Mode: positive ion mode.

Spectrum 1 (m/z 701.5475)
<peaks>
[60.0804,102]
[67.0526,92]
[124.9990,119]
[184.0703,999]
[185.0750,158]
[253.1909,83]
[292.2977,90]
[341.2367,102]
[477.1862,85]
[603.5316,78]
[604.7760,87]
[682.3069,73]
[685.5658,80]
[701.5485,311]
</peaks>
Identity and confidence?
Probably SM 34:2;O2, C39H77N2O6P, as [M+H]+. A better scan would help confirm this. Estimated probability 0.83. Elutes at 761 s. CE 20.

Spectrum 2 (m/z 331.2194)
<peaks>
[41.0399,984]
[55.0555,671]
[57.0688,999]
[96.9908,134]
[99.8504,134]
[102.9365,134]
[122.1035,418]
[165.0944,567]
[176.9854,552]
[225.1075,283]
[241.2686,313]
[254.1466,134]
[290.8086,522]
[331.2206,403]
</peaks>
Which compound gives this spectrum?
Low-mass fragments fit 57.0688 C4H9+, 55.0555 C4H7+, 41.0399 C3H5+. Elutes at 763 s. CE 20.

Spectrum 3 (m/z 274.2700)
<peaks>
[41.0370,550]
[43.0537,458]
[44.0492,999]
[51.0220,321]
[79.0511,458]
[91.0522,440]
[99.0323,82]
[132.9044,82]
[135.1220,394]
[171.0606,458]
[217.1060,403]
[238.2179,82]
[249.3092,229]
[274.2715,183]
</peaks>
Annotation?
Low-mass fragments fit 44.0492 C2H6N+, 43.0537 C3H7+, 41.0370 C3H5+. Formula candidates: C16H36NO2+ 0.29. Elutes at 763 s. CE 20.

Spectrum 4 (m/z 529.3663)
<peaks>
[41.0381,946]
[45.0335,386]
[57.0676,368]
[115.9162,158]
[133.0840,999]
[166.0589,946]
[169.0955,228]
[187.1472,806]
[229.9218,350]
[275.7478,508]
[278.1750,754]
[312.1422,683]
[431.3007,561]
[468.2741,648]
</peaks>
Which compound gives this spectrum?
Low-mass fragments fit 45.0335 C2H5O+, 41.0381 C3H5+. Elutes at 764 s. CE 20.

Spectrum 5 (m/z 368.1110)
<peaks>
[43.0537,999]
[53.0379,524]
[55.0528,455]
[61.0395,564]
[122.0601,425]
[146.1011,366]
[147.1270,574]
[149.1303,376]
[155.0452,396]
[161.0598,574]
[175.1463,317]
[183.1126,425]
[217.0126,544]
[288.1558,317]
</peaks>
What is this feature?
Precursor loses SO3 to 288.1558. Low-mass fragments fit 55.0528 C4H7+, 43.0537 C3H7+. Elutes at 765 s. CE 20.

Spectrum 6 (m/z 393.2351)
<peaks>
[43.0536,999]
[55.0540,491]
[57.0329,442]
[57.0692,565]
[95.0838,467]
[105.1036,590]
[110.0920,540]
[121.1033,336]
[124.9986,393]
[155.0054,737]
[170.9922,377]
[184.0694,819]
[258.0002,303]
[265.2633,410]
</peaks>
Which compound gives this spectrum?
Low-mass fragments fit 57.0692 C4H9+, 57.0329 C3H5O+, 55.0540 C4H7+, 43.0536 C3H7+. Elutes at 765 s. CE 20.

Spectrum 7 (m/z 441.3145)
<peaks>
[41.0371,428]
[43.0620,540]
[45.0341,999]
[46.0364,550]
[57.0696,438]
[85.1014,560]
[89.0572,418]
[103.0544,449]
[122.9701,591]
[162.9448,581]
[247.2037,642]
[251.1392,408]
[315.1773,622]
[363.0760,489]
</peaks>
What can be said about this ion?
Low-mass fragments fit 85.1014 C6H13+, 57.0696 C4H9+, 45.0341 C2H5O+, 41.0371 C3H5+. Elutes at 763 s. CE 20.

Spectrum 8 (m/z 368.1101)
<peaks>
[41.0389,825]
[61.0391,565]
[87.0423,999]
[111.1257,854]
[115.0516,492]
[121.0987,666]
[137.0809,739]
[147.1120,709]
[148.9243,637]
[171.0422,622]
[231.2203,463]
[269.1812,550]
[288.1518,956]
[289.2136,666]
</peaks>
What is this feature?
Precursor loses SO3 to 288.1518. Low-mass fragments fit 87.0423 C4H7O2+, 41.0389 C3H5+. Elutes at 762 s. CE 20.

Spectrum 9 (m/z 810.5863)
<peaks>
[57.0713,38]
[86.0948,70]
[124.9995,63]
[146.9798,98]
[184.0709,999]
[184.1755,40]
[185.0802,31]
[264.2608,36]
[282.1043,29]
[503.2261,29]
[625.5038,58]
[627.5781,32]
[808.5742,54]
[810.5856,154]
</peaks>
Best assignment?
Likely formula C46H84NO8P ([M+H]+, ion C46H85NO8P+). Likely class: Glycerophospholipids. A better scan would help confirm this. Estimated probability 0.87. Elutes at 762 s. CE 20.

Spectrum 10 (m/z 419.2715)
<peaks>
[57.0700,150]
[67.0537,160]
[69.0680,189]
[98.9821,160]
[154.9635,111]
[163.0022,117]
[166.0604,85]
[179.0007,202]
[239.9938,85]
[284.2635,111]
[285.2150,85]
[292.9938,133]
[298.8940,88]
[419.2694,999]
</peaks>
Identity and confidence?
Low-mass fragments fit 69.0680 C5H9+, 57.0700 C4H9+. The spectrum may be mixed. Elutes at 762 s. CE 20.

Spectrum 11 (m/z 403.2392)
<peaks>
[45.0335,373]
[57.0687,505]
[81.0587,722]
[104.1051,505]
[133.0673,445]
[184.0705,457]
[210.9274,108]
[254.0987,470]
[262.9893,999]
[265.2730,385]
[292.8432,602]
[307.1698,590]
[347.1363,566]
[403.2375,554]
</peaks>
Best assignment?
Low-mass fragments fit 104.1051 C5H14NO+, 57.0687 C4H9+, 45.0335 C2H5O+. Elutes at 763 s. CE 20.

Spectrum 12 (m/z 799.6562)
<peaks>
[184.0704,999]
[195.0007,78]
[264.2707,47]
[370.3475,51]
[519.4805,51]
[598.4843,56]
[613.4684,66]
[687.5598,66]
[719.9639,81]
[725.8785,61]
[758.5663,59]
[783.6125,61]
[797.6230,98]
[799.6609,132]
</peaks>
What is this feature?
Probably SM 41:2;O2, C46H91N2O6P, as [M+H]+. A better scan would help confirm this. Estimated probability 0.71. Elutes at 762 s. CE 20.

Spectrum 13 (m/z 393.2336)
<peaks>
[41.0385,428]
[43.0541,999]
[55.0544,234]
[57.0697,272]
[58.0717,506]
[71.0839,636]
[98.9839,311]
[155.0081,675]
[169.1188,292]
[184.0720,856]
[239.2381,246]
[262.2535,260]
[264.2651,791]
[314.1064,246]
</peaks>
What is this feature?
Low-mass fragments fit 71.0839 C5H11+, 57.0697 C4H9+, 55.0544 C4H7+, 43.0541 C3H7+, 41.0385 C3H5+. Elutes at 762 s. CE 20.

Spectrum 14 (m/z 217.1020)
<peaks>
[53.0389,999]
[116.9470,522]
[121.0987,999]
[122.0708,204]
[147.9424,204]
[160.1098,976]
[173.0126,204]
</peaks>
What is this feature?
Low-mass fragments fit 53.0389 C4H5+. Formula candidates: C8H18NaO5+ 0.10. Elutes at 763 s. CE 20.

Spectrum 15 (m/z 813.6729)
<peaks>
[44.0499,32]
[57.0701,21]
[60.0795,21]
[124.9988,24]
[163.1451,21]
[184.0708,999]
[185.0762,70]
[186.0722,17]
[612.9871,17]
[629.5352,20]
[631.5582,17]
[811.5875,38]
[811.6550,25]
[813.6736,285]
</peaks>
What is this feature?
Probably SM 42:2;O2, C47H93N2O6P, as [M+H]+. Estimated probability 0.89. Elutes at 763 s. CE 20.

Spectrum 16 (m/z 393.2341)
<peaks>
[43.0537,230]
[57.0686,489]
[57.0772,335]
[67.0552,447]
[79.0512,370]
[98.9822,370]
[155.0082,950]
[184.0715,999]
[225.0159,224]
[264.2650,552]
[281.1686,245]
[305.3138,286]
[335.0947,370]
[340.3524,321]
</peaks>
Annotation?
Low-mass fragments fit 67.0552 C5H7+, 57.0686 C4H9+, 43.0537 C3H7+. Elutes at 765 s. CE 20.

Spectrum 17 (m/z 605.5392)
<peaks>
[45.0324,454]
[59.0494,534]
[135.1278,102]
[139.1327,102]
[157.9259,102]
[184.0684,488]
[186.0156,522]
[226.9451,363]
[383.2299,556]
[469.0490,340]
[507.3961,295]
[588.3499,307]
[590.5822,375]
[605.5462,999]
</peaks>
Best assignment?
Low-mass fragments fit 59.0494 C3H7O+, 45.0324 C2H5O+. Elutes at 762 s. CE 20.

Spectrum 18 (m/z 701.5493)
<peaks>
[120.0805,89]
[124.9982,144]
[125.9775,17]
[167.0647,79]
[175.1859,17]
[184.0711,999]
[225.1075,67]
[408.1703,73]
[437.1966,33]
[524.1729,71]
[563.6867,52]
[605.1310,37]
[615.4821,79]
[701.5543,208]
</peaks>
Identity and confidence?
Tentatively the lipid SM 34:2;O2 (C39H77N2O6P, [M+H]+). Estimated probability 0.58. Elutes at 762 s. CE 20.

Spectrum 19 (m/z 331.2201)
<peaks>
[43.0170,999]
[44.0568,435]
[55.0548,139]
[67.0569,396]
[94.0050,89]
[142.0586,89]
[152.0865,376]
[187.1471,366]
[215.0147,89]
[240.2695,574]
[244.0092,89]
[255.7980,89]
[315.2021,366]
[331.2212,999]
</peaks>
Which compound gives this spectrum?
Low-mass fragments fit 55.0548 C4H7+, 43.0170 C2H3O+. Elutes at 764 s. CE 20.

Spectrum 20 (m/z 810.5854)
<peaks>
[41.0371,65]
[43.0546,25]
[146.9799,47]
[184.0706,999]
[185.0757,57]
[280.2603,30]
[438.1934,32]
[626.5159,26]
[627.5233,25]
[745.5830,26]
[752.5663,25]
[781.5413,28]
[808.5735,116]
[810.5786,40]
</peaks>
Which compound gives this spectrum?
Likely formula C46H84NO8P ([M+H]+, ion C46H85NO8P+). Likely class: Glycerophospholipids. A better scan would help confirm this. Estimated probability 0.85. Elutes at 764 s. CE 20.

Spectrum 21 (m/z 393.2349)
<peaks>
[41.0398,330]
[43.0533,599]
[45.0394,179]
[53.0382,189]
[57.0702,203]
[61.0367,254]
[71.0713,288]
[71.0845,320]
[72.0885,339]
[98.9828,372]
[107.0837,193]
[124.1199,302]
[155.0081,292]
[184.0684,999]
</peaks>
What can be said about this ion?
Tentative composition C19H38O6P+. A better scan would help confirm this. Elutes at 765 s. CE 20.

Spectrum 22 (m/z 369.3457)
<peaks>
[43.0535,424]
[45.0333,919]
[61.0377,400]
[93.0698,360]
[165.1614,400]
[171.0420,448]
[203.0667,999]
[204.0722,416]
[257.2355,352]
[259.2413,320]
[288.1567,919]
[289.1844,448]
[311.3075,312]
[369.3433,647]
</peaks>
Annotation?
Low-mass fragments fit 45.0333 C2H5O+, 43.0535 C3H7+. Elutes at 764 s. CE 20.

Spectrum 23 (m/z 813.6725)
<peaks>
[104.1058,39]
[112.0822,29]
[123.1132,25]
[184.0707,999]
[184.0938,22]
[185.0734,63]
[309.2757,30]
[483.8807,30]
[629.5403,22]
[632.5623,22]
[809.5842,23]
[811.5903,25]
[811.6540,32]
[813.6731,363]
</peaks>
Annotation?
Likely formula C47H93N2O6P ([M+H]+, ion C47H94N2O6P+). Estimated probability 0.83. Elutes at 764 s. CE 20.

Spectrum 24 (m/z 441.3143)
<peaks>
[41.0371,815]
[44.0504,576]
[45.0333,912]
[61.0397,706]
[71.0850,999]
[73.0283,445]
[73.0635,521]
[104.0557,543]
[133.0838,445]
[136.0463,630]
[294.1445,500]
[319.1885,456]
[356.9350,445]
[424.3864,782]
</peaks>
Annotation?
Low-mass fragments fit 73.0283 C3H5O2+, 71.0850 C5H11+, 45.0333 C2H5O+, 44.0504 C2H6N+, 41.0371 C3H5+. Elutes at 763 s. CE 20.

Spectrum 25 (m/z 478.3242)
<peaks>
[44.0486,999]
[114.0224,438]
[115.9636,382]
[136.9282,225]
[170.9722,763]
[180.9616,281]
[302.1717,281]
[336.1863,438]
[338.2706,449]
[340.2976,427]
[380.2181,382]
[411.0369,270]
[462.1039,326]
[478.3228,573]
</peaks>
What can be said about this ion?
Low-mass fragments fit 44.0486 C2H6N+. Formula candidates: C24H49NO6P+ 0.14. Elutes at 765 s. CE 20.

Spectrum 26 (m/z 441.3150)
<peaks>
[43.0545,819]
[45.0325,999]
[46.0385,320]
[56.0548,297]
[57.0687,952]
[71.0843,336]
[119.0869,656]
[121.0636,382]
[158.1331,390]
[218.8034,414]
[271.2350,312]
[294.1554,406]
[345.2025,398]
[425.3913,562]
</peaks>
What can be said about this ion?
Low-mass fragments fit 71.0843 C5H11+, 57.0687 C4H9+, 45.0325 C2H5O+, 43.0545 C3H7+. Elutes at 762 s. CE 20.

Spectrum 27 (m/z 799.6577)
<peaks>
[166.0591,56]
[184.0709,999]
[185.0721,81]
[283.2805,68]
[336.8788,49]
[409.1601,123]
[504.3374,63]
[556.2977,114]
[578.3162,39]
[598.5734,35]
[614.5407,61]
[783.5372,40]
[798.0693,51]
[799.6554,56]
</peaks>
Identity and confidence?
Tentatively the lipid SM 41:2;O2 (C46H92N2O6P, [M]+). Estimated probability 0.58. Elutes at 763 s. CE 20.

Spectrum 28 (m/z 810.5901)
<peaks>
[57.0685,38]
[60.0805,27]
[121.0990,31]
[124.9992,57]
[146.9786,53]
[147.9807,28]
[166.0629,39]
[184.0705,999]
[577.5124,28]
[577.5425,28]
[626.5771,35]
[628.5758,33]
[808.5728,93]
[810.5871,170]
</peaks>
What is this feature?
Likely formula C46H84NO8P ([M+H]+, ion C46H85NO8P+). Likely class: Glycerophospholipids. A better scan would help confirm this. Estimated probability 0.90. Elutes at 765 s. CE 20.

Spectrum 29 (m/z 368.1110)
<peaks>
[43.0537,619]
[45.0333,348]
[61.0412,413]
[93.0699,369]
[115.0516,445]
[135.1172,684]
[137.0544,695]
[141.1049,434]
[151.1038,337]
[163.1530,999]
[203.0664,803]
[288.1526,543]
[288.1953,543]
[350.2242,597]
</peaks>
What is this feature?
Precursor loses SO3 to 288.1526. Low-mass fragments fit 163.1530 C6H19N4O+, 135.1172 C10H15+, 93.0699 C7H9+, 45.0333 C2H5O+, 43.0537 C3H7+. Elutes at 761 s. CE 20.

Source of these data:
Organism: Homo sapiens
Acquired on: Bruker TIMS tof MS
Preparation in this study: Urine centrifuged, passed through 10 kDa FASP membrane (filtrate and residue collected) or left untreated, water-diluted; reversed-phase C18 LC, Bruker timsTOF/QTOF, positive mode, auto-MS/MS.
Material: urine
Extract: FASP filtrate
This injection: sample source: Urine; chromatography: Reversed phase; Bruker Intensity Solo 1.8 C18-2 (2.1 × 100 mm 1.8 μm 90 Å); factor: Metabolite peak Area
Title: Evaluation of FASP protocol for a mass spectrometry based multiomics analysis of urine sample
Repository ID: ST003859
